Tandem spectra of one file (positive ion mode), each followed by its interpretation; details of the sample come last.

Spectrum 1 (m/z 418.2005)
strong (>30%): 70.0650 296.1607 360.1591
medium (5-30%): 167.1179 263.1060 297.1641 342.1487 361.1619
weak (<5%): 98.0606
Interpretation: Best ion formula, uncertain: C18H32N3O6S+. Confidence 0.59. tR 5.3 min.
Assigned peaks: 70.0650: C4H8N+ | 98.0606: C5H8NO+ | 167.1179: C9H15N2O+ | 263.1060: C10H19N2O4S+ | 296.1607: C14H22N3O4+ | 342.1487: C15H24N3O4S+ loss of C3H8O2 | 360.1591: C15H26N3O5S+ loss of C3H6O

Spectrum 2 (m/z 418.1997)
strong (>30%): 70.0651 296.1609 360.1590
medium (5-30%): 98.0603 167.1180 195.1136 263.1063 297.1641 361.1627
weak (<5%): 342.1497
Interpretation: Best ion formula, uncertain: C18H32N3O6S+. Confidence 0.59. tR 5.3 min.
Assigned peaks: 70.0651: C4H8N+ | 98.0603: C5H8NO+ | 167.1180: C9H15N2O+ | 195.1136: C10H15N2O2+ | 263.1063: C10H19N2O4S+ | 296.1609: C14H22N3O4+ | 342.1497: C15H24N3O4S+ loss of C3H8O2 | 360.1590: C15H26N3O5S+ loss of C3H6O

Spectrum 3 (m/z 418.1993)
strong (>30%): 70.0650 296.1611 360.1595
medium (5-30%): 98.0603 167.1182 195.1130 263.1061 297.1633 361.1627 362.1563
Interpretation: Best ion formula, uncertain: C18H32N3O6S+. Confidence 0.59. tR 5.3 min.
Assigned peaks: 70.0650: C4H8N+ | 98.0603: C5H8NO+ | 167.1182: C9H15N2O+ | 195.1130: C10H15N2O2+ | 263.1061: C10H19N2O4S+ | 296.1611: C14H22N3O4+ | 360.1595: C15H26N3O5S+ loss of C3H6O

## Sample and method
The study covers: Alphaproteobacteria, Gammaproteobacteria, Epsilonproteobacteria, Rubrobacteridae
MS platform: maXis
Method: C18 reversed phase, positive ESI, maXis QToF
Extract: acetone extract of biomass
Material: bacterial cells
Project: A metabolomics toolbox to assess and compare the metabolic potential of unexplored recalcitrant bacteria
